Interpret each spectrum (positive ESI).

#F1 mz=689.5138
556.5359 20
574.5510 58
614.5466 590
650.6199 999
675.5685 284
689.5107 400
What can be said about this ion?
Likely inorganic or metal-containing ion. (p = 0.80). tR 451 s.

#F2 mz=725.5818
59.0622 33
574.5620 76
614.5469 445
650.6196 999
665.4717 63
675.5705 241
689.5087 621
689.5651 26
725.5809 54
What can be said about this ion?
Best ion formula, uncertain: C45H77N2O5+. Another ion of the same compound would help confirm this. Much of the strong signal is not assigned to this ion. tR 451 s.

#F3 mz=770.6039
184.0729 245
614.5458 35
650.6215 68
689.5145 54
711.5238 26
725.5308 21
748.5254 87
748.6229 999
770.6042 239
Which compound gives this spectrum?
Best ion formula, uncertain: C42H86NNaO7P+. Another ion of the same compound would help confirm this. Much of the strong signal is not assigned to this ion. tR 452 s.

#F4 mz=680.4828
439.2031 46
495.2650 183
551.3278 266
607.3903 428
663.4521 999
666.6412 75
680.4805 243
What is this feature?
[M+NH4]+ of C42H63O4P, probably Tris(2,4-di-tert-butylphenyl)phosphate, CC(C)(C)c1ccc(OP(=O)(Oc2ccc(C(C)(C)C)cc2C(C)(C)C)Oc2ccc(C(C)(C)C)cc2C(C)(C)C)c(C(C)(C)C)c1. Class: Organic phosphoric acids and derivatives. (p = 0.73). tR 453 s.
Candidates for C42H63O4P [M+NH4]+, with the chance of each: Tris(2,4-di-tert-butylphenyl)phosphate, CC(C)(C)c1ccc(OP(=O)(Oc2ccc(C(C)(C)C)cc2C(C)(C)C)Oc2ccc(C(C)(C)C)cc2C(C)(C)C)c(C(C)(C)C)c1 73%; tris(3,5-ditert-butylphenyl) phosphate, CC(C)(C)c1cc(OP(=O)(Oc2cc(C(C)(C)C)cc(C(C)(C)C)c2)Oc2cc(C(C)(C)C)cc(C(C)(C)C)c2)cc(C(C)(C)C)c1 4%; something else 23%
Annotated peaks: 680.4805 C42H67NO4P+ precursor; 663.4521 C42H64O4P+ (NH3 lost); 607.3903 C38H56O4P+ (C4H11N lost); 551.3278 C34H48O4P+ (C8H19N lost); 495.2650 C30H40O4P+ (C12H27N lost); 439.2031 C26H32O4P+

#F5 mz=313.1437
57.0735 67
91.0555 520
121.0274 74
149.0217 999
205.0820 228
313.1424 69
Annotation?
Composition C19H21O4+; not identified further. A better scan would help confirm this. Much of the strong signal is not assigned to this ion. tR 455 s.

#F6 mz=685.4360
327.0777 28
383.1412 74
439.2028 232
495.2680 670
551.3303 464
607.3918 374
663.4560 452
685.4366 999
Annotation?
Tentatively Tris(2,4-di-tert-butylphenyl)phosphate, CC(C)(C)c1ccc(OP(=O)(Oc2ccc(C(C)(C)C)cc2C(C)(C)C)Oc2ccc(C(C)(C)C)cc2C(C)(C)C)c(C(C)(C)C)c1 (C42H63O4P, [M+Na]+). Class: Organic phosphoric acids and derivatives. (p = 0.63). tR 455 s.
Candidates for C42H63O4P [M+Na]+, with the chance of each: Tris(2,4-di-tert-butylphenyl)phosphate, CC(C)(C)c1ccc(OP(=O)(Oc2ccc(C(C)(C)C)cc2C(C)(C)C)Oc2ccc(C(C)(C)C)cc2C(C)(C)C)c(C(C)(C)C)c1 63%; tris(3,5-ditert-butylphenyl) phosphate, CC(C)(C)c1cc(OP(=O)(Oc2cc(C(C)(C)C)cc(C(C)(C)C)c2)Oc2cc(C(C)(C)C)cc(C(C)(C)C)c2)cc(C(C)(C)C)c1 5%; something else 32%
Annotated peaks: 685.4366 C42H63NaO4P+ precursor; 607.3918 C38H56O4P+ (C4H7Na lost); 551.3303 C34H48O4P+ (C8H15Na lost); 439.2028 C26H32O4P+; 383.1412 C22H24O4P+

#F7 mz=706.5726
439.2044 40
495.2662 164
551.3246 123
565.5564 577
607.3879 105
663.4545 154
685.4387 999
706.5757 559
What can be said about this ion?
Best ion formula, uncertain: C39H81NO7P+. Much of the strong signal is not assigned to this ion. tR 455 s.

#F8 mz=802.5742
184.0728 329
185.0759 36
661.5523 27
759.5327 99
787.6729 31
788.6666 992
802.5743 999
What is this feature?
Composition C45H82NNaO7P+; not identified further. Another ion of the same compound would help confirm this. tR 456 s.

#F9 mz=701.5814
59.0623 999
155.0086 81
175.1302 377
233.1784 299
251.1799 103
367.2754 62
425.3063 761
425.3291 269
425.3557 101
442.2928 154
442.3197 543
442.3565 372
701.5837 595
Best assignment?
Best ion formula, uncertain: C43H77N2O5+. Another ion of the same compound would help confirm this. tR 457 s.

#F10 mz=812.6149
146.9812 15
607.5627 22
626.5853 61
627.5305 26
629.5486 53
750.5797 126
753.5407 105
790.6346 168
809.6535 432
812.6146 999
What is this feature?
Composition C44H88NNaO8P+; not identified further. tR 458 s.

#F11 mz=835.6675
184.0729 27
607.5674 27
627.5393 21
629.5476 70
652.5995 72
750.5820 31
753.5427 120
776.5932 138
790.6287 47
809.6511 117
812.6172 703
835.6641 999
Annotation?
Composition C47H93N2NaO6P+; not identified further. tR 458 s.

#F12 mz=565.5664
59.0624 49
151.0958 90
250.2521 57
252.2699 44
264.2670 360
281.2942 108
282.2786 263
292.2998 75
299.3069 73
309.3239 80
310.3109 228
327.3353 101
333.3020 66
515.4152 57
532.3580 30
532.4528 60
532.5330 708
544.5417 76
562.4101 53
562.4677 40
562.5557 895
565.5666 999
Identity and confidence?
Best ion formula, uncertain: C36H73N2O2+. (p = 0.59). tR 461 s.
Candidates for C36H72N2O2 [M+H]+, with the chance of each: N-[2-(hexadecanoylamino)ethyl]octadecanamide, CCCCCCCCCCCCCCCCCC(=O)NCCNC(=O)CCCCCCCCCCCCCCC 27%; CCCCCCCCCCCCCC=CC(O)C(CN)NC(=O)CCCCCCCCCCCCCCCCC 3%; something else 70%
Annotated peaks: 565.5666 C36H73N2O2+ precursor; 327.3353 C20H43N2O+; 310.3109 C20H40NO+; 292.2998 C20H38N+; 282.2786 C18H36NO+; 281.2942 C18H37N2+; 250.2521 C17H32N+

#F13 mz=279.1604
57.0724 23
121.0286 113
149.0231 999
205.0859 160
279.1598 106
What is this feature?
Ion C16H23O4+, likely [M+H]+ of C16H22O4; structure open. Class: Benzene and substituted derivatives. (p = 0.77). tR 462 s.
Candidates for C16H22O4 [M+H]+, with the chance of each: Octyl hydrogen phthalate, CCCCCCCCOC(=O)c1ccccc1C(=O)O 44%; Dibutyl phthalate, CCCCOC(=O)c1ccccc1C(=O)OCCCC 16%; Diisobutyl phthalate, CC(C)COC(=O)c1ccccc1C(=O)OCC(C)C 5%; something else 35%
Annotated peaks: 279.1598 C16H23O4+ precursor; 205.0859 C12H13O3+ (C4H10O lost); 149.0231 C8H5O3+ (C8H18O lost); 121.0286 C7H5O2+ (C9H18O2 lost)

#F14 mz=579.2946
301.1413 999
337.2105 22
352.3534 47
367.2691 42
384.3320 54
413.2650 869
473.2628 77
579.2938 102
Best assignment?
Best ion formula, uncertain: C32H44NaO8+. (p = 0.61). tR 463 s.
Annotated peaks: 579.2938 C32H44NaO8+ precursor; 413.2650 C24H38NaO4+ (C8H6O4 lost); 301.1413 C16H22NaO4+

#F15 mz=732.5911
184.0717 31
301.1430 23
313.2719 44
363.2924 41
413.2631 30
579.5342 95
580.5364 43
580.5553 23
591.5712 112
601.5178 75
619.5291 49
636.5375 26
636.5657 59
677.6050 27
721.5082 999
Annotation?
Best ion formula, uncertain: C41H83NO7P+. Much of the strong signal is not assigned to this ion. tR 464 s.

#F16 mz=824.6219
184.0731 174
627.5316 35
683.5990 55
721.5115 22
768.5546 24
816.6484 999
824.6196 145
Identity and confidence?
Best ion formula, uncertain: C47H87NO8P+. Much of the strong signal is not assigned to this ion. tR 464 s.

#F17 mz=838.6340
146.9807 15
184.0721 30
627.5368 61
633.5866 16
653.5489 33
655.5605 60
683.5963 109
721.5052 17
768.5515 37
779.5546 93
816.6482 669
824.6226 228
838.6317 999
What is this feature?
Best ion formula, uncertain: C46H90NNaO8P+. tR 464 s.

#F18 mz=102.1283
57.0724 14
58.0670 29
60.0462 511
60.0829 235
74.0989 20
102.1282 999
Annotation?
Best ion formula, uncertain: C6H16N+. tR 465 s.

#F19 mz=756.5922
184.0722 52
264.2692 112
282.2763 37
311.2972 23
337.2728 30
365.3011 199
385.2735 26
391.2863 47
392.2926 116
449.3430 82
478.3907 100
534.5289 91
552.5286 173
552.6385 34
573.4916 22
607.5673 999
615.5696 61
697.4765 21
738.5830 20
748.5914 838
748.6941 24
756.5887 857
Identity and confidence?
Composition C43H83NO7P+; not identified further. Class: Glycerophospholipids. A better scan would help confirm this. (p = 0.94). tR 467 s.
Annotated peaks: 756.5887 C43H83NO7P+ precursor; 615.5696 C41H75O3+ (C2H8NO4P lost); 607.5673 C39H75O4+ (C4H8NO3P lost); 478.3907 C29H52NO4+; 264.2692 C18H34N+; 184.0722 C5H15NO4P+

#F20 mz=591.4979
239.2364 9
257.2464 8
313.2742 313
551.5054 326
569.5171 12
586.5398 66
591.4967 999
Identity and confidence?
Best ion formula, uncertain: C35H68NaO5+. tR 468 s.
Annotated peaks: 591.4967 C35H68NaO5+ precursor; 551.5054 C35H67O4+ (HNaO lost); 313.2742 C19H37O3+

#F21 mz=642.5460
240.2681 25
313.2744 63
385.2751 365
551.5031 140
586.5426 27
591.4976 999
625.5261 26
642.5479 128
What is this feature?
Best ion formula, uncertain: C41H72NO4+. (p = 0.62). tR 468 s.
Annotated peaks: 642.5479 C41H72NO4+ precursor; 591.4976 C40H65NO2+•; 551.5031 C35H67O4+ (C6H5N lost); 385.2751 C25H37O3+; 313.2744 C19H37O3+

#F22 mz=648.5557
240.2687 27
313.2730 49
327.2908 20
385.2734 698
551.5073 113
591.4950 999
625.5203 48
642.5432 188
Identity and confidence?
Best ion formula, uncertain: C40H74NO5+. tR 468 s.
Annotated peaks: 591.4950 C37H67O5+ (C3H7N lost); 551.5073 C38H65NO+•; 313.2730 C19H37O3+

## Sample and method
Organism: Mus musculus
Sample metadata: sex: female; method: QTOF positive mode; material: retinal tissue; time: 1 year old; genotype: ABCA1/ABCG1 double knockout, macrophage specific (LysM Cre)
Dataset: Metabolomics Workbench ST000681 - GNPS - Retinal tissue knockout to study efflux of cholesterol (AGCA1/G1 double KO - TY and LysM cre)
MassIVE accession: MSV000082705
